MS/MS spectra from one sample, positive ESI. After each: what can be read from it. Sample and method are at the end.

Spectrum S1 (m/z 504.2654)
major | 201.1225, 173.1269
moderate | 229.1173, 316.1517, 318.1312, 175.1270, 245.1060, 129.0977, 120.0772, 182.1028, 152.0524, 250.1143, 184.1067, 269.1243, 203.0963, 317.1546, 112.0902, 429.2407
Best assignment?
Tentative composition C21H38N5O9+. A better scan would help confirm this. Retention time: 158 s.
Peak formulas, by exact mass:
  120.0772 C3H10N3O2+
  173.1269 C8H17N2O2+
  184.1067 C8H14N3O2+
  201.1225 C9H17N2O3+
  229.1173 C10H17N2O4+
  245.1060 C17H13N2+
  250.1143 C7H16N5O5+
  269.1243 C11H17N4O4+
  316.1517 C18H22NO4+
  317.1546 C10H25N2O9+
  318.1312 C14H22O8+•

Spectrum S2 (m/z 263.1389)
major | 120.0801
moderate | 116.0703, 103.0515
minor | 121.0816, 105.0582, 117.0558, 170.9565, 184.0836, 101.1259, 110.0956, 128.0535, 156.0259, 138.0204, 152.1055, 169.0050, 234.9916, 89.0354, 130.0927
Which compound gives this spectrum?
Likely formula C14H18N2O3 ([M+H]+, ion C14H19N2O3+). Likely class: Carboxylic acids and derivatives. Retention time: 159 s.
Peak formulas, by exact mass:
  110.0956 C7H12N+
  116.0703 C5H10NO2+
  120.0801 C8H10N+
  152.1055 C9H14NO+

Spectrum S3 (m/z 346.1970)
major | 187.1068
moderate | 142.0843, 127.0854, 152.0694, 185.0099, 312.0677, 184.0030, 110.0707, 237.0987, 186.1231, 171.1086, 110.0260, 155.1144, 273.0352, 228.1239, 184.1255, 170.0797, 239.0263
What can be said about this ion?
Tentative composition C15H28N3O6+. A better scan would help confirm this. Retention time: 160 s.

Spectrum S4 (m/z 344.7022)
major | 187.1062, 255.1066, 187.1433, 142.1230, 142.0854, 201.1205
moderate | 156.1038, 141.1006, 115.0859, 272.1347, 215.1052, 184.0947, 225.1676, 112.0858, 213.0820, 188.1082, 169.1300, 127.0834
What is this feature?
Fragments with one fitting formula: 142.1230 C8H16NO+, 115.0859 C5H11N2O+, 112.0858 C5H10N3+. Retention time: 164 s.

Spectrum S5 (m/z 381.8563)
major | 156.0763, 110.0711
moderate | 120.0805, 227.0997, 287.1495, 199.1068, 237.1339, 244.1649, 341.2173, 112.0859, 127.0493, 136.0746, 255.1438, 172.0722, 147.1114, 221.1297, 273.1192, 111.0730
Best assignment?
Fragments with one fitting formula: 147.1114 C6H15N2O2+, 127.0493 C5H7N2O2+, 120.0805 C8H10N+, 112.0859 C5H10N3+. Often a marker: 120.0805 (phenylalanine immonium); isomers are possible. Retention time: 165 s.

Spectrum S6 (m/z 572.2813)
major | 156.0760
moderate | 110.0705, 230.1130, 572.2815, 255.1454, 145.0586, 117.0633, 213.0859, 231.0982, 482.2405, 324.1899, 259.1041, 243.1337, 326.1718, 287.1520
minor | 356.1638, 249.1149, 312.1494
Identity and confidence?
Fragments with one fitting formula: 110.0705 C5H8N3+. Often a marker: 110.0705 (histidine immonium); isomers are possible. Retention time: 166 s.

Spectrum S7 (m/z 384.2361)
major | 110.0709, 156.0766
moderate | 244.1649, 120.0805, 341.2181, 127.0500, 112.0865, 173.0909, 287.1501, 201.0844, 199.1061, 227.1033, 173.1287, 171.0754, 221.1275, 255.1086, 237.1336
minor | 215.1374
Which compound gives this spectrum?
Fragments with one fitting formula: 173.0909 C7H13N2O3+, 171.0754 C7H11N2O3+, 120.0805 C8H10N+. Often a marker: 120.0805 (phenylalanine immonium); isomers are possible. Retention time: 166 s.

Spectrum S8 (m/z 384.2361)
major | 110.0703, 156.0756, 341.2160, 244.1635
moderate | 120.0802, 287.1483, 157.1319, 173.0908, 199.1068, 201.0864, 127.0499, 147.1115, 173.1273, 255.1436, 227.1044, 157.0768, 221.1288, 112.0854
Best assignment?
Fragments with one fitting formula: 173.0908 C7H13N2O3+, 156.0756 C6H10N3O2+, 147.1115 C6H15N2O2+, 120.0802 C8H10N+, 110.0703 C5H8N3+. Often a marker: 120.0802 (phenylalanine immonium), 110.0703 (histidine immonium); isomers are possible. Retention time: 167 s.

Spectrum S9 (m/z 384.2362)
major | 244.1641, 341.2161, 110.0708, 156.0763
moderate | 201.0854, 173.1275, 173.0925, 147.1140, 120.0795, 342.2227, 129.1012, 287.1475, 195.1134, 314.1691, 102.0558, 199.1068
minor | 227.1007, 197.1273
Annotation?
Unassigned. Retention time: 169 s.

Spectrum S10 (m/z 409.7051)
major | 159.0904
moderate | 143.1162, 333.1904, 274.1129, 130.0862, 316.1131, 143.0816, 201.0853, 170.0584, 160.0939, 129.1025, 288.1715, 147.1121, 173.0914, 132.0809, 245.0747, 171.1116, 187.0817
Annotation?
Fragments with one fitting formula: 159.0904 C10H11N2+, 147.1121 C6H15N2O2+, 132.0809 C9H10N+, 130.0862 C6H12NO2+, 129.1025 C6H13N2O+. Often a marker: 159.0904 (tryptophan immonium); isomers are possible. Retention time: 170 s.

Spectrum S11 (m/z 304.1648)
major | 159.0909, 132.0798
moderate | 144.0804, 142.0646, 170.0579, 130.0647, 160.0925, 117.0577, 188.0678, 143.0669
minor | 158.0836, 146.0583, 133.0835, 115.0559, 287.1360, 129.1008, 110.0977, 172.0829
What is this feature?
[M+H]+ of C16H21N3O3; a weak lead is tryptophylvaline, CC(C)C(NC(=O)C(N)Cc1c[nH]c2ccccc12)C(=O)O or something close to it. Likely class: Carboxylic acids and derivatives. Retention time: 172 s.
Peak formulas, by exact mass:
  117.0577 C8H7N+•
  129.1008 C6H13N2O+
  130.0647 C9H8N+
  132.0798 C9H10N+
  142.0646 C10H8N+
  144.0804 C10H10N+
  159.0909 C10H11N2+
Possible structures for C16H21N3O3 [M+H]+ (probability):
  tryptophylvaline, CC(C)C(NC(=O)C(N)Cc1c[nH]c2ccccc12)C(=O)O: 0.70
  none of these: 0.30

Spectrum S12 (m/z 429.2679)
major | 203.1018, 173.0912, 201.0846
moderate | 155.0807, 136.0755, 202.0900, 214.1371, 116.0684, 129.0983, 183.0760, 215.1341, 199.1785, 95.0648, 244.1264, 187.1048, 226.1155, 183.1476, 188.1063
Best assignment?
Fragments with one fitting formula: 173.0912 C7H13N2O3+, 136.0755 C8H10NO+. Often a marker: 136.0755 (tyrosine immonium); isomers are possible. Retention time: 172 s.

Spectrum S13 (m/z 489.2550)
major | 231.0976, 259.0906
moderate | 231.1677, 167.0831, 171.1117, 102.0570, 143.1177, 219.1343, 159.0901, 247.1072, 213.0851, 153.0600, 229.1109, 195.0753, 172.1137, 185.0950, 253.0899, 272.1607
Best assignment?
Tentative composition C21H37N4O9+. Retention time: 172 s.
Peak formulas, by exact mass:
  143.1177 C7H15N2O+
  159.0901 C10H11N2+
  171.1117 C8H15N2O2+
  185.0950 C13H13O+
  195.0753 C9H11N2O3+
  213.0851 C9H13N2O4+
  219.1343 C9H19N2O4+
  231.0976 C9H15N2O5+
  247.1072 C13H15N2O3+
  253.0899 C9H17O8+
  259.0906 C10H15N2O6+

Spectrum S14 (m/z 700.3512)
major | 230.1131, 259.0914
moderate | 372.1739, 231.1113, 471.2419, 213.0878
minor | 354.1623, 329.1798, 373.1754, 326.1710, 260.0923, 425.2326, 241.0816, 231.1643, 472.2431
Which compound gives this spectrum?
[M+H]+ of C30H49N7O12; a weak lead is CCC(C)C(NC(=O)C(CCC(=O)O)NC(=O)C(N)CCC(=O)O)C(=O)NC(C(=O)N1CCCC1C(=O)NC(CC(N)=O)C(=O)O)C(C)C or something close to it. Retention time: 178 s.
Peak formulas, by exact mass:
  213.0878 C10H9N6+
  231.1113 C13H15N2O2+
Possible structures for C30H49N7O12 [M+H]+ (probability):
  CCC(C)C(NC(=O)C(CCC(=O)O)NC(=O)C(N)CCC(=O)O)C(=O)NC(C(=O)N1CCCC1C(=O)NC(CC(N)=O)C(=O)O)C(C)C: 0.33
  none of these: 0.67

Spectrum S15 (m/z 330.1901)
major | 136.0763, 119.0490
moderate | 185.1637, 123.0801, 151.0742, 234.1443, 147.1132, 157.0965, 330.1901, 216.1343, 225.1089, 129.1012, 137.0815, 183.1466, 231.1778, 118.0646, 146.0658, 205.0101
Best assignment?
Fragments with one fitting formula: 136.0763 C8H10NO+, 118.0646 C8H8N+. Often a marker: 136.0763 (tyrosine immonium); isomers are possible. Retention time: 182 s.

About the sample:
Organisms in the study include: Homo sapiens, Rattus norvegicus
Mass spectrometer: maXis
Preparation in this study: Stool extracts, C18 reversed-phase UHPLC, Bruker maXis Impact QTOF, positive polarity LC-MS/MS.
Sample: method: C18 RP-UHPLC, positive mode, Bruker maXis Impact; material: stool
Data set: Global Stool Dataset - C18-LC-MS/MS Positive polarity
